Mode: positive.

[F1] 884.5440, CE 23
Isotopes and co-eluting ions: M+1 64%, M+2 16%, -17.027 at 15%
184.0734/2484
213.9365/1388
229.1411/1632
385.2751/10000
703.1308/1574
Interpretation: Tentative composition C50H79NO10P+. Confidence 0.82. Retention 6.0 min.
Annotated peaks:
  m/z 385.2751 C28H35N+•
  m/z 184.0734 C5H15NO4P+

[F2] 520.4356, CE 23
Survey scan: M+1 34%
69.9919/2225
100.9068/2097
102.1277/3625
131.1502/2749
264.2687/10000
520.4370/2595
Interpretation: Tentative composition C32H58NO4+. A better scan would help confirm this. Confidence 0.72. Retention 6.0 min.
Possible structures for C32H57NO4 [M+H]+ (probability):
  CCCCCCCCCCCCCCC(O)C(O)C(CO)NC(=O)CCCCCCCc1ccccc1 (in silico): 0.12
  none of these: 0.88
Annotated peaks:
  m/z 520.4370 C32H58NO4+ precursor
  m/z 264.2687 C18H34N+
  m/z 102.1277 C6H16N+
  m/z 69.9919 C2NO2+

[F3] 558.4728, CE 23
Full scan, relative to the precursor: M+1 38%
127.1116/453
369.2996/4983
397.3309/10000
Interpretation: Likely formula C32H60O6 ([M+NH4]+, ion C32H64NO6+). Confidence 0.99. Retention 6.1 min.
Annotated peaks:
  m/z 397.3309 C24H45O4+
  m/z 369.2996 C22H41O4+
  m/z 127.1116 C8H15O+

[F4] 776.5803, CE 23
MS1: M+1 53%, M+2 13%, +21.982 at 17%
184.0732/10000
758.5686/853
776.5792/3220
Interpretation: Probably PC 34:1;O, C42H82NO9P, as [M+H]+. Confidence 0.74. Retention 6.1 min.
Annotated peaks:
  m/z 776.5792 C42H83NO9P+ precursor
  m/z 758.5686 C42H81NO8P+ loss of H2O
  m/z 184.0732 C5H15NO4P+

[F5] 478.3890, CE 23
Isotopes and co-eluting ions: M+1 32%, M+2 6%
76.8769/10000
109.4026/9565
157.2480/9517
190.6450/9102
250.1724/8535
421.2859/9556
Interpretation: Tentative composition C29H52NO4+. Much of the strong signal is not assigned to this ion. Retention 6.1 min.

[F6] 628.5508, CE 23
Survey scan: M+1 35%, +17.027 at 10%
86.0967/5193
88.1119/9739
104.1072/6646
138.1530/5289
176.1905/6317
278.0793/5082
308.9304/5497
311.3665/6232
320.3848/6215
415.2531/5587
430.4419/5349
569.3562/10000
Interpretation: Tentative composition C37H74NO6+. A better scan would help confirm this. Retention 6.1 min.

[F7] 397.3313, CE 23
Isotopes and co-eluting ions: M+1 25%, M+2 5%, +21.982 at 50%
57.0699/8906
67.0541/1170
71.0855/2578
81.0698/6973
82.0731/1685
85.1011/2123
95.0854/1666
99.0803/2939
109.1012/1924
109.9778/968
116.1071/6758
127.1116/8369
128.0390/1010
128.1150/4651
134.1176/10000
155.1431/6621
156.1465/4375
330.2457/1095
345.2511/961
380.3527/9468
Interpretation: Tentative composition C24H45O4+. A better scan would help confirm this. Confidence 0.79. Retention 6.1 min.
Annotated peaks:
  m/z 155.1431 C10H19O+
  m/z 127.1116 C8H15O+
  m/z 109.1012 C8H13+
  m/z 99.0803 C6H11O+
  m/z 95.0854 C7H11+
  m/z 85.1011 C6H13+
  m/z 81.0698 C6H9+
  m/z 71.0855 C5H11+
  m/z 67.0541 C5H7+
  m/z 57.0699 C4H9+

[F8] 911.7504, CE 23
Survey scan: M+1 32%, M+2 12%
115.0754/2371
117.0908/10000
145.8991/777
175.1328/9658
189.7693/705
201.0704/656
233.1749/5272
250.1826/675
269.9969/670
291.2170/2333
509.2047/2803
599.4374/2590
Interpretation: Unassigned. Retention 6.1 min.

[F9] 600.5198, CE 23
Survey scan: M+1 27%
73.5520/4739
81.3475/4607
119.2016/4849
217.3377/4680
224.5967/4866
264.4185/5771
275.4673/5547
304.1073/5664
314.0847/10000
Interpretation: Composition C35H70NO6+; not identified further. A better scan would help confirm this. Much of the strong signal is not assigned to this ion. Retention 6.1 min.

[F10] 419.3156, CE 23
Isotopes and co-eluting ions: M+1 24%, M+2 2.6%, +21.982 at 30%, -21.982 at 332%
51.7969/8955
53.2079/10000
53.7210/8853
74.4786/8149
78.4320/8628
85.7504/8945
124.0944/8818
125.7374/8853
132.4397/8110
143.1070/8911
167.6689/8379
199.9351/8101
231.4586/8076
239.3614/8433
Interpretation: Composition C26H43O4+; not identified further. Much of the strong signal is not assigned to this ion. Retention 6.1 min.

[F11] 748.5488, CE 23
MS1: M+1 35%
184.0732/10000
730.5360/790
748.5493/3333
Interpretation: Tentatively the lipid PC 32:1;O (C40H78NO9P, [M+H]+). Confidence 0.79. Retention 6.1 min.
Annotated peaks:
  m/z 748.5493 C40H79NO9P+ precursor
  m/z 730.5360 C40H77NO8P+ loss of H2O
  m/z 184.0732 C5H15NO4P+

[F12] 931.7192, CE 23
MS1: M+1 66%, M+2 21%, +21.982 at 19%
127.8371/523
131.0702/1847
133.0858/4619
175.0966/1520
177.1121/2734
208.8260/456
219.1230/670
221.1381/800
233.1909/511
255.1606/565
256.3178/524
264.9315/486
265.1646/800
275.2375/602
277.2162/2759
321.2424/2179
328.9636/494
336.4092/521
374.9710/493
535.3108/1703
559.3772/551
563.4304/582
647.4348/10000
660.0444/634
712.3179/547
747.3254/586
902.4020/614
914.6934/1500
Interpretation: Precursor loses NH3 to 914.6934. Retention 6.1 min.

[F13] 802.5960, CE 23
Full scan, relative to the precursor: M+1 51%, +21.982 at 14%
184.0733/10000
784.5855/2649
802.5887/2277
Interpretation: Probably PC 36:2;O, C44H84NO9P, as [M+H]+. Confidence 0.89. Retention 6.1 min.
Annotated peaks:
  m/z 802.5887 C44H85NO9P+ precursor
  m/z 784.5855 C44H83NO8P+ loss of H2O
  m/z 184.0733 C5H15NO4P+

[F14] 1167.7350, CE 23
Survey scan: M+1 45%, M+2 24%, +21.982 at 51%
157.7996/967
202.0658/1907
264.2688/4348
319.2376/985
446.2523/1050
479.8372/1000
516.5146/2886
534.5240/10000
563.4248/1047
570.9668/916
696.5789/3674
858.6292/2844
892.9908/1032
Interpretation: Composition C58H107N2O21+; not identified further. Class: Sphingolipids. Confidence 0.98. Retention 6.2 min.
Annotated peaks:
  m/z 858.6292 C47H88NO12+
  m/z 516.5146 C35H66NO+
  m/z 446.2523 C25H36NO6+
  m/z 319.2376 C19H31N2O2+
  m/z 264.2688 C18H34N+
  m/z 202.0658 C15H8N+

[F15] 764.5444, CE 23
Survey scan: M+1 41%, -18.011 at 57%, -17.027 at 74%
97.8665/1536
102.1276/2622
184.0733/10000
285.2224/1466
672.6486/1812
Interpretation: Tentative composition C40H79NO10P+. Class: Glycerophospholipids. Confidence 0.52. Retention 6.2 min.
Annotated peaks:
  m/z 184.0733 C5H15NO4P+
  m/z 102.1276 C6H16N+

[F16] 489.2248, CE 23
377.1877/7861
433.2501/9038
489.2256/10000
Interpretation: Not annotated. The spectrum may be mixed. Retention 6.2 min.

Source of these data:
Species: Homo sapiens
MS platform: Thermo Orbitrap Exploris 240
This injection: material: cultured fibroblast cells; time: 48 hours post infection; strain: HFF-hTERT fibroblasts; treatment: HCMV infection (TB40/E-GFP); chromatography: Reversed phase; Phenomenex Kinetex C18 (100 x 2.1mm,2.6um)
Project: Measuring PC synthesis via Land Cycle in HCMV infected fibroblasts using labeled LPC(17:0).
